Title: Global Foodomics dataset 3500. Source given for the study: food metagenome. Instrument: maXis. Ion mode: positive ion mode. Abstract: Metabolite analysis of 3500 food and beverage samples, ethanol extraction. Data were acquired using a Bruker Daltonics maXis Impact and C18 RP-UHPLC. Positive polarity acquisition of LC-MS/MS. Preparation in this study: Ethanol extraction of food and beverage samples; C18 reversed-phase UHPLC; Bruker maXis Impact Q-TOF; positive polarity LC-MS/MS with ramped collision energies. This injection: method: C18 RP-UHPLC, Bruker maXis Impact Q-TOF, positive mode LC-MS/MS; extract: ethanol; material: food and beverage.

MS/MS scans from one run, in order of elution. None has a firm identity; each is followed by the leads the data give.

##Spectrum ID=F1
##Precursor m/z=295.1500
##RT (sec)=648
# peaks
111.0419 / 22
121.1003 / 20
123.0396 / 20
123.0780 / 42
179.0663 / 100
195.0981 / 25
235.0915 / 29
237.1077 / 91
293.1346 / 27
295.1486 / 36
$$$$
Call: Unassigned.

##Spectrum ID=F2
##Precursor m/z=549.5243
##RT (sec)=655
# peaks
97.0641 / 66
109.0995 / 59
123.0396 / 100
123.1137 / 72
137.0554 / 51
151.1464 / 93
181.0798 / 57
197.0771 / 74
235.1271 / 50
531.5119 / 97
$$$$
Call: Precursor loses H2O to 531.5119.

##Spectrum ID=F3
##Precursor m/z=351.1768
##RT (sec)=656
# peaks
109.0993 / 21
123.0780 / 35
137.0932 / 20
193.0809 / 27
235.0920 / 67 = C11H16NaO4+
293.1344 / 100
294.1375 / 22
349.1601 / 25
349.1968 / 24
351.1798 / 47
$$$$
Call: Ion C17H28NaO6+, likely [M+Na]+ of C17H28O6; structure open. Confidence 0.71.

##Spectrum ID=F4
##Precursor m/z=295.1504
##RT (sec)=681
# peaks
123.0388 / 12
123.0802 / 16 = C8H11O+
137.0944 / 13 = C9H13O+
151.0738 / 11 = C9H11O2+
179.0663 / 100 = C8H12NaO3+
195.0988 / 20
221.1134 / 12
235.0907 / 19 = C11H16NaO4+
237.1083 / 70
293.1347 / 11
$$$$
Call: Tentative composition C14H24NaO5+. This scan alone may not settle the call. Confidence 0.70.
Structure candidates for C14H24O5 [M+Na]+, most likely first: 10% 1,2-bis[(4S)-2,2-dimethyl-1,3-dioxolan-4-yl]but-3-en-2-ol, C=CC(O)(CC1COC(C)(C)O1)C1COC(C)(C)O1; 90% other

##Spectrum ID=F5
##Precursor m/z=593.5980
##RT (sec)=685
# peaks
123.0396 / 5
209.0774 / 4
295.1501 / 6
309.3261 / 17 = C20H41N2+
310.3094 / 100 = C20H40NO+
311.3113 / 20
323.1418 / 5
327.3362 / 26 = C20H43N2O+
328.3405 / 6
$$$$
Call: [M+H]+ of C38H76N2O2; probably CCCCCCCCCCCCCCCCCC(=O)NCCNC(=O)CCCCCCCCCCCCCCCCC or a near isomer. Class: Fatty Acyls. Confidence 0.72.
Structure candidates for C38H76N2O2 [M+H]+, most likely first: 72% CCCCCCCCCCCCCCCCCC(=O)NCCNC(=O)CCCCCCCCCCCCCCCCC; 28% other

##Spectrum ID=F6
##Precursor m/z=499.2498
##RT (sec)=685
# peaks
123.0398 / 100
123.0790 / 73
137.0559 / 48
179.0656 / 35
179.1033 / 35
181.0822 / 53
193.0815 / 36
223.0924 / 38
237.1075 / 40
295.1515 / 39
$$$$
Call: Formula candidates: C23H40NaO10+ 0.11.

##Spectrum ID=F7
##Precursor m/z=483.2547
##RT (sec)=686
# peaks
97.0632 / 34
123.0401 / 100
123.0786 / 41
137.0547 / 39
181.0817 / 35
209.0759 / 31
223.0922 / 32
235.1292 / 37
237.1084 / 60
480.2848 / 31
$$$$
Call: Formula candidates: C23H40NaO9+ 0.10.

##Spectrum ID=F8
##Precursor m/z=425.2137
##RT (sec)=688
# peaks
109.1012 / 29 = C8H13+
123.0399 / 61
123.0793 / 51 = C8H11O+
179.0650 / 48 = C8H12NaO3+
179.1041 / 32
181.0815 / 29
193.0810 / 34
195.0982 / 30
209.0762 / 31
237.1087 / 100
$$$$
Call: Ion C20H34NaO8+, likely [M+Na]+ of C20H34O8; structure open. Confidence 0.87.
